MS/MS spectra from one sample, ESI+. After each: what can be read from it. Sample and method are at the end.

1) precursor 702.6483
mz 667.6101 abund 100 "C44H79N2O2+"
mz 386.3420 abund 58 "C26H44NO+"
mz 384.3271 abund 37 "C26H42NO+"
mz 685.6208 abund 30 "C44H81N2O3+"
mz 403.3693 abund 27 "C26H47N2O+"
mz 401.3540 abund 27 "C26H45N2O+"
mz 666.6023 abund 11 "C44H78N2O2+•"
mz 355.3018 abund 7 "C25H39O+"
mz 105.0713 abund 6 "C8H9+"
mz 668.6135 abund 5
mz 385.3314 abund 5
mz 402.3595 abund 5
mz 684.6116 abund 3
mz 367.3015 abund 3
mz 131.0872 abund 3
mz 117.0711 abund 2
mz 122.0978 abund 1
mz 145.1025 abund 1
Assignment: Tentative composition C44H84N3O3+. This ion alone may not settle the call. RT 10.4 min.

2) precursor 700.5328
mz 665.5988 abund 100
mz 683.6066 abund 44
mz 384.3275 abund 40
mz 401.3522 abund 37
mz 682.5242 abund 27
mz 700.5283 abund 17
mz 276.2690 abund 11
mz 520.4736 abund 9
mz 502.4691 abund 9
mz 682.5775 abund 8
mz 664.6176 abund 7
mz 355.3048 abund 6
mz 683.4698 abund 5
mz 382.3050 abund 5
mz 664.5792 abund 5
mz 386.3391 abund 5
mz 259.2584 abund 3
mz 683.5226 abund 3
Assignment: Tentative composition C39H74NO9+. RT 10.3 min.

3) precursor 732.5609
mz 570.5076 abund 100 "C34H68NO5+"
mz 669.6203 abund 69
mz 552.4994 abund 53 "C34H66NO4+"
mz 687.6265 abund 25
mz 387.3450 abund 14 "C23H47O4+"
mz 386.3354 abund 13
mz 534.4868 abund 12 "C34H64NO3+"
mz 385.3257 abund 9
mz 262.2549 abund 9 "C18H32N+"
mz 668.6215 abund 8
mz 732.5543 abund 8
mz 388.3521 abund 8
mz 402.3606 abund 8 "C23H48NO4+"
mz 280.2630 abund 7 "C18H34NO+"
mz 403.3715 abund 6
mz 401.3503 abund 5
mz 679.6063 abund 5
mz 516.4781 abund 5
Assignment: Likely formula C40H77NO10 ([M+H]+, ion C40H78NO10+). Likely class: Sphingolipids. RT 10.4 min.

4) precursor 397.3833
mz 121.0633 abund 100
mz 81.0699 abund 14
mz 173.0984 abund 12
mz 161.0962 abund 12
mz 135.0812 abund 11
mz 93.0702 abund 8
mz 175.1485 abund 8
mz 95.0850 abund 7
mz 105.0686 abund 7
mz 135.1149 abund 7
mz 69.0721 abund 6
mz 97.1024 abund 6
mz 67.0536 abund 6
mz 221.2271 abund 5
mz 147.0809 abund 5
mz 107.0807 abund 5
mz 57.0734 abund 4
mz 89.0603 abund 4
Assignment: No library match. Formula: undetermined. Small ions: 97.1024 C7H13+, 93.0702 C7H9+, 81.0699 C6H9+. RT 10.3 min.

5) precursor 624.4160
mz 495.2644 abund 100 "C30H40O4P+"
mz 607.3894 abund 98 "C38H56O4P+"
mz 551.3265 abund 66 "C34H48O4P+"
mz 439.2021 abund 40 "C26H32O4P+"
mz 383.1412 abund 16 "C22H24O4P+"
mz 327.0785 abund 7 "C18H16O4P+"
mz 588.5809 abund 4
mz 606.5757 abund 4
mz 606.5337 abund 2
mz 608.3951 abund 2
mz 607.5226 abund 2
mz 589.5376 abund 2
mz 214.2512 abund 2
mz 496.2650 abund 2
mz 411.3694 abund 2
mz 549.5900 abund 1
mz 337.2893 abund 1
mz 589.4818 abund 1
Assignment: Tentative composition C38H59NO4P+. RT 10.4 min.
Structure candidates for C38H55O4P [M+NH4]+, most likely first: CC(C)(C)c1ccc(OP(=O)(Oc2ccc(C(C)(C)C)cc2C(C)(C)C)Oc2ccc(C(C)(C)C)cc2C(C)(C)C)cc1 (in silico) (15%) | other (85%)

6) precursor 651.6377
mz 633.6293 abund 100 "C41H81N2O2+"
mz 651.6467 abund 30 "C41H83N2O3+ precursor"
mz 423.3669 abund 26
mz 381.3775 abund 18
mz 369.3779 abund 14
mz 616.5256 abund 8
mz 100.1114 abund 5 "C6H14N+"
mz 383.3938 abund 5
mz 364.3518 abund 5
mz 615.5843 abund 5
mz 277.2112 abund 5
mz 352.3670 abund 4
mz 633.4743 abund 3
mz 109.0999 abund 3
mz 117.1404 abund 2
mz 634.5573 abund 2
mz 617.5062 abund 2
mz 313.2742 abund 1
Assignment: Likely formula C41H82N2O3 ([M+H]+, ion C41H83N2O3+). Likely class: Fatty Acyls. A better scan would help confirm this. RT 10.3 min.

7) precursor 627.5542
mz 573.5270 abund 100 "C38H69O3+"
mz 555.5157 abund 87 "C38H67O2+"
mz 592.5032 abund 42
mz 609.5440 abund 28 "C38H73O5+"
mz 609.4760 abund 19
mz 165.0932 abund 16
mz 591.5164 abund 15
mz 123.1191 abund 15
mz 121.1078 abund 13
mz 574.4858 abund 12
mz 355.3039 abund 10
mz 609.5815 abund 9
mz 314.2759 abund 9
mz 305.2450 abund 9
mz 537.5173 abund 9
mz 95.0889 abund 9
mz 81.0715 abund 8
mz 151.1446 abund 8
Assignment: Tentative composition C38H75O6+. RT 10.3 min.

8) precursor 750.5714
mz 588.5196 abund 100 "C34H70NO6+"
mz 570.5064 abund 96 "C34H68NO5+"
mz 552.5074 abund 31
mz 282.2802 abund 21 "C18H36NO+"
mz 733.5589 abund 18
mz 750.5770 abund 17 "C40H80NO11+ precursor"
mz 561.4888 abund 14
mz 300.2889 abund 8 "C18H38NO2+"
mz 534.4839 abund 7
mz 265.2453 abund 6
mz 264.2693 abund 5 "C18H34N+"
mz 732.5920 abund 5
mz 715.5956 abund 4
mz 697.5746 abund 4
mz 669.5953 abund 4
mz 95.0879 abund 4
mz 312.2575 abund 4
mz 534.5112 abund 3
Assignment: Tentatively the lipid HexCer 34:0;O5 (C40H79NO11, [M+H]+). RT 10.3 min.

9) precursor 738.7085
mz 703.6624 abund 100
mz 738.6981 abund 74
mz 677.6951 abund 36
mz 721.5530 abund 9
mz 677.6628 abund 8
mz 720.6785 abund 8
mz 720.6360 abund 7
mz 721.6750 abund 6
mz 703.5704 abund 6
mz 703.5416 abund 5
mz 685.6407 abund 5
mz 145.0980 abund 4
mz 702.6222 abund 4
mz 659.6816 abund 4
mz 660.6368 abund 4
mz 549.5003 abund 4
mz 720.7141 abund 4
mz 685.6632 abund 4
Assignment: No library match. Formula candidates: C50H92NO2+ (50% of fragment height). RT 10.4 min.

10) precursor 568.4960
mz 262.2556 abund 100 "C18H32N+"
mz 550.4827 abund 76 "C34H64NO4+"
mz 520.4692 abund 25
mz 532.4851 abund 19
mz 250.2585 abund 18
mz 278.2454 abund 10
mz 288.2540 abund 9 "C16H34NO3+"
mz 550.5138 abund 8
mz 532.5433 abund 7
mz 527.3929 abund 7
mz 270.2386 abund 6
mz 532.4642 abund 6
mz 233.2304 abund 6
mz 280.2538 abund 6
mz 157.1022 abund 6 "C12H13+"
mz 95.0883 abund 5
mz 551.4948 abund 5
mz 515.4581 abund 5
Assignment: Likely formula C34H65NO5 ([M+H]+, ion C34H66NO5+). A better scan would help confirm this. RT 10.4 min.

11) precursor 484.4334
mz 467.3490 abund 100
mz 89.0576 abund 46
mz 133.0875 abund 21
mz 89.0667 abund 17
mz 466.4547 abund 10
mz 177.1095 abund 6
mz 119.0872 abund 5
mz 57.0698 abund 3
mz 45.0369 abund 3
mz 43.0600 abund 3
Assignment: Tentative composition C27H59NNaO4+. This ion alone may not settle the call. Much of the strong signal is not assigned to this ion. RT 10.3 min.

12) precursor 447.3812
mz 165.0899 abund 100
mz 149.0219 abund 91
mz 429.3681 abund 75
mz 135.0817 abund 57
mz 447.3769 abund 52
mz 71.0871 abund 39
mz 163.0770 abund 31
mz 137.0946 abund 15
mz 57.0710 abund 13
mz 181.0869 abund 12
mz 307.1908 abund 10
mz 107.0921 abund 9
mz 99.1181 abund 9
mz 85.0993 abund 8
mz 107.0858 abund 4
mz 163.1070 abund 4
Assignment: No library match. Formula candidates: C27H52NaO3+ (77% of fragment height). Small ions: 135.0817 C9H11O+, 99.1181 C7H15+, 57.0710 C4H9+. RT 10.4 min.

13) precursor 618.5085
mz 395.3673 abund 100 "C29H47+"
mz 201.1128 abund 7 "C10H17O4+"
mz 433.3305 abund 6 "C27H45O4+"
mz 601.3399 abund 5
mz 600.4648 abund 5
mz 241.1991 abund 4
mz 350.2308 abund 3
mz 80.0518 abund 3
mz 401.2216 abund 3
mz 81.0718 abund 3
mz 147.1192 abund 3
mz 413.3642 abund 2
mz 159.1191 abund 2
mz 201.1582 abund 2
mz 145.0995 abund 2
mz 411.3144 abund 2
mz 381.3556 abund 2
mz 163.1536 abund 2
Assignment: Tentative composition C38H68NO5+. A better scan would help confirm this. RT 10.4 min.

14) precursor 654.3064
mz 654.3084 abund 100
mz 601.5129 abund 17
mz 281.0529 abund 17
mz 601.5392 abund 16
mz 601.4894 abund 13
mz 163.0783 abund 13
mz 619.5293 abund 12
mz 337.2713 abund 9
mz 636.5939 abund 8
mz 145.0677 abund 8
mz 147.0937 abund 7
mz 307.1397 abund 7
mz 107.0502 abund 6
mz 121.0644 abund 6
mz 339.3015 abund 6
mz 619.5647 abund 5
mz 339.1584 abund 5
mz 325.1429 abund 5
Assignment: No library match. Formula: undetermined. Small ions: 107.0502 C7H7O+. RT 10.3 min.

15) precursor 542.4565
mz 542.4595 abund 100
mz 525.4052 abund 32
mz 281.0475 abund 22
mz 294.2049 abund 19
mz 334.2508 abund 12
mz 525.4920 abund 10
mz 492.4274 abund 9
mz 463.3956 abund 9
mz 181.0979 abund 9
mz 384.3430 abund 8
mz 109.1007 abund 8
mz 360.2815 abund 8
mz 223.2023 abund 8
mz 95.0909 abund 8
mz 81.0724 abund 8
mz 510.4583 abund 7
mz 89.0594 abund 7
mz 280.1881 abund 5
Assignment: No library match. Formula: undetermined. Small ions: 89.0594 C4H9O2+. Commonly read as 89.0594 (polyethylene glycol unit), though other structures fit. RT 10.3 min.

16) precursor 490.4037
mz 80.0508 abund 100 "C5H6N+"
mz 411.3624 abund 33 "C29H47O+"
mz 121.0652 abund 24 "C8H9O+"
mz 289.2849 abund 5
mz 161.0969 abund 4 "C11H13O+"
mz 111.1193 abund 3
mz 135.0790 abund 3
mz 147.0819 abund 3
mz 229.1545 abund 3
mz 165.1686 abund 3
mz 95.0864 abund 3
mz 135.1187 abund 2
mz 85.1035 abund 2
mz 81.0724 abund 2
mz 149.1319 abund 2
mz 100.1144 abund 2
mz 277.2876 abund 2
mz 71.0853 abund 2
Assignment: Tentative composition C34H52NO+. RT 10.4 min.

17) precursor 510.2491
mz 107.0499 abund 100 "C7H7O+"
mz 163.0757 abund 91 "C10H11O2+"
mz 145.0654 abund 51 "C10H9O+"
mz 133.0653 abund 48 "C9H9O+"
mz 159.0799 abund 38 "C11H11O+"
mz 121.0646 abund 34 "C8H9O+"
mz 475.4761 abund 34
mz 100.1111 abund 28
mz 181.0875 abund 25 "C10H13O3+"
mz 475.4093 abund 25
mz 465.4449 abund 25
mz 100.1185 abund 24
mz 251.1111 abund 23 "C10H19O7+"
mz 193.0890 abund 20 "C14H11N+•"
mz 105.0706 abund 19 "C8H9+"
mz 475.2054 abund 19
mz 161.0594 abund 14 "C10H9O2+"
mz 192.0785 abund 12 "C11H12O3+•"
Assignment: The ion is C29H36NO7+. Likely class: Benzene and substituted derivatives. A better scan would help confirm this. RT 10.3 min.

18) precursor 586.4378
mz 474.3109 abund 100 "C28H45NO3P+"
mz 586.4359 abund 63 "C36H61NO3P+ precursor"
mz 530.3729 abund 55 "C32H53NO3P+"
mz 418.2505 abund 34 "C24H37NO3P+"
mz 362.1897 abund 13 "C20H29NO3P+"
mz 306.1255 abund 6 "C16H21NO3P+"
mz 530.4308 abund 2
mz 282.1583 abund 1
mz 250.0654 abund 1
mz 226.1063 abund 1
Assignment: Likely formula C36H60NO3P ([M+H]+, ion C36H61NO3P+). Likely class: Benzene and substituted derivatives. RT 10.5 min.
Structure candidates for C36H60NO3P [M+H]+, most likely first: CCCCN(CCCC)P(=O)(Oc1ccc(C(C)(C)C)cc1C(C)(C)C)Oc1ccc(C(C)(C)C)cc1C(C)(C)C (in silico) (11%) | CC(C)(C)c1cc(C(C)(C)C)c(OP(N)(=O)Oc2c(C(C)(C)C)cc(C(C)(C)C)cc2C(C)(C)C)c(C(C)(C)C)c1 (in silico) (3%) | other (86%)

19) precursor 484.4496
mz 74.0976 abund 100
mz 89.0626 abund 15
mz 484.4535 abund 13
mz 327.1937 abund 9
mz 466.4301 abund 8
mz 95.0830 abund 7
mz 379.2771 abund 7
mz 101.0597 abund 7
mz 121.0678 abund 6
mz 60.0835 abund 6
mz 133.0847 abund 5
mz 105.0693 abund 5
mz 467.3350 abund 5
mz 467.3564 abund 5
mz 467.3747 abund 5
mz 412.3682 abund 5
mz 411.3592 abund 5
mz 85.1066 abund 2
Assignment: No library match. Formula candidates: C33H58NO+ (28% of fragment height). Small ions: 74.0976 C4H12N+. RT 10.3 min.

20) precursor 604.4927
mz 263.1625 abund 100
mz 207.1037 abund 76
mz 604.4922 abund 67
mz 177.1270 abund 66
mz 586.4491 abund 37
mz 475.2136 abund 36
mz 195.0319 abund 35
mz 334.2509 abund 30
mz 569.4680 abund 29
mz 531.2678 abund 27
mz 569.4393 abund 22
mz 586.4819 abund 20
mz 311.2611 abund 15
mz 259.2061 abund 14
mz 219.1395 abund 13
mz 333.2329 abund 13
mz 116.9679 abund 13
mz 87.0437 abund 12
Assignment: Tentative composition C37H66NO5+. RT 10.3 min.

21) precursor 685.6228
mz 667.6094 abund 100
mz 386.3409 abund 83 "C26H44NO+"
mz 384.3252 abund 70 "C26H42NO+"
mz 401.3525 abund 57 "C26H45N2O+"
mz 403.3687 abund 51 "C26H47N2O+"
mz 685.6205 abund 29 "C44H81N2O3+ precursor"
mz 105.0712 abund 14 "C8H9+"
mz 355.3011 abund 13 "C25H39O+"
mz 668.6193 abund 10 "C44H80N2O2+•"
mz 367.2990 abund 6
mz 131.0865 abund 6 "C10H11+"
mz 387.3453 abund 5
mz 117.0710 abund 5 "C9H9+"
mz 122.0976 abund 4
mz 145.1022 abund 3
mz 385.1176 abund 3
mz 385.3276 abund 2
mz 294.2816 abund 2
Assignment: Likely formula C44H80N2O3 ([M+H]+, ion C44H81N2O3+). Likely class: Fatty Acyls. RT 10.4 min.
Structure candidates for C44H80N2O3 [M+H]+, most likely first: CCCCCCCCCCCCCCCCCC(=O)NCc1cccc(CNC(=O)CCCCCCCCCCC(O)CCCCCC)c1 (16%) | CCCCCCCCCCCCCCCCCC(=O)NCc1cccc(CNC(=O)CCCCCCCCCCCCCCCCCO)c1 (in silico) (3%) | other (81%)

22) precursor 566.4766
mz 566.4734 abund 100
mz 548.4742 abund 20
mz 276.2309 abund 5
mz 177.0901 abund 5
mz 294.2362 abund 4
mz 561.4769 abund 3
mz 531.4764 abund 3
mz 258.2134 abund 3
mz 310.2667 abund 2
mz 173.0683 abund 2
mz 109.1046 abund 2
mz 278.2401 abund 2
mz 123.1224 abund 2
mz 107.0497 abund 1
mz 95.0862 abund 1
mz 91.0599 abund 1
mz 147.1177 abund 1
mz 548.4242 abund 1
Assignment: The ion is C32H65NNaO5+. This ion alone may not settle the call. RT 10.4 min.

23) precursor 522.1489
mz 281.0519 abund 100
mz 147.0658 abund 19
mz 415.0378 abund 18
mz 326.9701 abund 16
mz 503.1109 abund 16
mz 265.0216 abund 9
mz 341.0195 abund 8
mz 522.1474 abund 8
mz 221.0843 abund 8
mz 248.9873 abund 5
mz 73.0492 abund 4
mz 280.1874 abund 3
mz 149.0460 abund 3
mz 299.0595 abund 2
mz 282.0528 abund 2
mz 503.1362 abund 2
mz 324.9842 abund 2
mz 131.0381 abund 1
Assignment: Likely siloxane background ion. RT 10.3 min.

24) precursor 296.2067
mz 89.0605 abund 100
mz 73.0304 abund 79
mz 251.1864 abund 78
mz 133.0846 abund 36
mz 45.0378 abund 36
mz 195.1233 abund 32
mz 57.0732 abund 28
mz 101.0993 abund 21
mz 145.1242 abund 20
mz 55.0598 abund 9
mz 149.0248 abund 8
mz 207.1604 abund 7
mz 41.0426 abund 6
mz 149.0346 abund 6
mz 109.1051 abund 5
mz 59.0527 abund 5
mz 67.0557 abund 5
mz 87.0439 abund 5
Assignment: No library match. Formula: undetermined. Mass differences fit CH3NO to 251.1864. Small ions: 89.0605 C4H9O2+. Commonly read as 89.0605 (polyethylene glycol unit), though other structures fit. RT 10.3 min.

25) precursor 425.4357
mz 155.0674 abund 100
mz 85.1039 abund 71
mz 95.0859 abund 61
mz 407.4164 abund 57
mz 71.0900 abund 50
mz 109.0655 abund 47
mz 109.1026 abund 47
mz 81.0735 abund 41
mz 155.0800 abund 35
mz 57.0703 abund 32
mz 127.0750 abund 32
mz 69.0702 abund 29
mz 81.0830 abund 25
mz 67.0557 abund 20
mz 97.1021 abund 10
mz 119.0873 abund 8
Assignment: The ion is C28H57O2+. A better scan would help confirm this. RT 10.3 min.

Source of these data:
Source given for the study: unidentified soil organisms
Acquired on: TripleTOF 5600
Study design: Untargeted metabolomics of soil samples was used to study how soil metabolites change under different nitrogen deposition conditions.
Material: soil
Method: positive mode, TripleTOF 5600
Study: Nitrogen deposition soil samples
Tags: untargeted soil metabolomics
